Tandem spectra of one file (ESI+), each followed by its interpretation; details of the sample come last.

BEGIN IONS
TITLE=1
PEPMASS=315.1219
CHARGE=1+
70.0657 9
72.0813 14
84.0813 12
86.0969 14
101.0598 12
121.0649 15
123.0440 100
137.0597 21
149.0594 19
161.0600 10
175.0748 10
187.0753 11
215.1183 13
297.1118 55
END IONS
Neutral losses: H2O to 297.1118. Fragments with one fitting formula: 123.0440 C7H7O2+, 121.0649 C8H9O+, 101.0598 C5H9O2+, 86.0969 C5H12N+, 84.0813 C5H10N+, 72.0813 C4H10N+, 70.0657 C4H8N+. Candidate ion formulas, none certain: C13H20ClN4O3+ 0.08. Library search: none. Eluted at 142 s.

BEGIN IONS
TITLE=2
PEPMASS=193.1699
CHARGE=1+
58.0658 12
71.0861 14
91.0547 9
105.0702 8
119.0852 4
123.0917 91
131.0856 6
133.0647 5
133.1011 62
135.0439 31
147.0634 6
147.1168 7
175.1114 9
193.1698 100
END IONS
Tentative composition C12H21N2+. Eluted at 142 s.
Peaks:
  58.0658: C3H8N+ (loss of C9H13N)
  71.0861: C5H11+ (loss of C7H10N2)
  91.0547: C7H7+ (loss of C5H14N2)
  105.0702: C8H9+ (loss of C4H12N2)
  119.0852: C9H11+ (loss of C3H10N2)
  123.0917: C7H11N2+ (loss of C5H10)
  133.1011: C10H13+ (loss of C2H8N2)
  147.1168: C11H15+ (loss of CH6N2)
  193.1698: precursor

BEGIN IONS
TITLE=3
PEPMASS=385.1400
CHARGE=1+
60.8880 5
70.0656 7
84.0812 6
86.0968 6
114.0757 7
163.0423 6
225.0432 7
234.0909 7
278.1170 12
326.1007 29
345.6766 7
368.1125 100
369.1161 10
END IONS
Tentative composition C20H21N2O6+. Eluted at 144 s.
Peaks:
  70.0656: C4H8N+
  84.0812: C5H10N+
  86.0968: C5H12N+
  234.0909: C16H12NO+ (loss of C4H9NO5)
  278.1170: C18H16NO2+ (loss of C2H5NO4)
  368.1125: C20H18NO6+ (loss of NH3)

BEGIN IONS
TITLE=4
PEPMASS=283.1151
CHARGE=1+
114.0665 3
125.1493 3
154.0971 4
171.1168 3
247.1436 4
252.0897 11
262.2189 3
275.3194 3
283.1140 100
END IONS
Fragments with one fitting formula: 171.1168 C13H15+, 114.0665 C4H8N3O+. Formula: undetermined. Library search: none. Eluted at 146 s.

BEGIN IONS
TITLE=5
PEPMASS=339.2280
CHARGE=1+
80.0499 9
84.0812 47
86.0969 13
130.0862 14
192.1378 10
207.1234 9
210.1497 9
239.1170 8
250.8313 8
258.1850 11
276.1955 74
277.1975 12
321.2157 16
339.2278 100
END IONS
Tentative composition C18H31N2O4+. Eluted at 147 s.
Structure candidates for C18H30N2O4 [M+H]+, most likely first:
  NC(CCCCn1cccc1CCCCCCCC(=O)O)C(=O)O (in silico), p=16%
  other, p=84%
Peaks:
  80.0499: C5H6N+
  84.0812: C5H10N+
  86.0969: C5H12N+
  130.0862: C6H12NO2+
  192.1378: C12H18NO+ (loss of C6H13NO3)
  210.1497: C12H20NO2+ (loss of C6H11NO2)
  258.1850: C17H24NO+ (loss of CH7NO3)
  276.1955: C17H26NO2+ (loss of CH5NO2)
  339.2278: precursor

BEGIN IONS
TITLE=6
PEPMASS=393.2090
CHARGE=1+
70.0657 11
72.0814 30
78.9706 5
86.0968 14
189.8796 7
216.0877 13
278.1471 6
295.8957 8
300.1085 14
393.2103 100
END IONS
Fragments with one fitting formula: 86.0968 C5H12N+, 72.0814 C4H10N+, 70.0657 C4H8N+. Possible markers: 86.0968 (leucine or isoleucine immonium), 70.0657 (proline immonium). Formula: undetermined. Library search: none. Eluted at 148 s.

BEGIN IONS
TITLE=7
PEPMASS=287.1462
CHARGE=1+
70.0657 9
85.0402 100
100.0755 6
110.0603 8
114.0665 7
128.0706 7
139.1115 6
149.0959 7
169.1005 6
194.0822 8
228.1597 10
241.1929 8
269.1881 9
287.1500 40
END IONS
Fragments with one fitting formula: 149.0959 C10H13O+, 128.0706 C6H10NO2+, 114.0665 C4H8N3O+, 110.0603 C6H8NO+, 100.0755 C5H10NO+, 85.0402 C3H5N2O+, 70.0657 C4H8N+. Candidate ion formulas, none certain: C10H19N6O4+ 0.21. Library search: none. Eluted at 148 s.

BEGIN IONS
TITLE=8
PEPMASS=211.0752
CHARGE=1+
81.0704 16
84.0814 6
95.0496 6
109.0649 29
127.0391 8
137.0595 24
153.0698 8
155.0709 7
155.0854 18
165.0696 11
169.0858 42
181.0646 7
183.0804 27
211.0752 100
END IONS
Neutral losses: CO to 183.0804, CH2O to 181.0646, CH2O2 to 165.0696. Fragments with one fitting formula: 155.0854 C12H11+, 95.0496 C6H7O+, 84.0814 C5H10N+, 81.0704 C6H9+. Formula: undetermined. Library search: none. Eluted at 150 s.

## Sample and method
Species: Rattus norvegicus
Instrument: Q Exactive
Study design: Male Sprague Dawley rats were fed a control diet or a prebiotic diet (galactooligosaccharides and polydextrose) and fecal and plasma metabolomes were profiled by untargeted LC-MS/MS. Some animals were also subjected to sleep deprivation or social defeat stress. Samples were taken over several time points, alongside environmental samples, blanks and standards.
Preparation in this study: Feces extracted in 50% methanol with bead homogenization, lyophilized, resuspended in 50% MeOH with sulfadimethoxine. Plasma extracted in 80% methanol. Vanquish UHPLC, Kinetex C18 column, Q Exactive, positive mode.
Material: feces
Treatment: control diet
Strain: Sprague Dawley
Method: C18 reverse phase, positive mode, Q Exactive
Extract: methanol-water methanol-water (1:1)
Time: time point 2
Latitude and longitude as deposited: 42.06 N, 87.67 W
Title: ONR Primary - Stool and Plasma
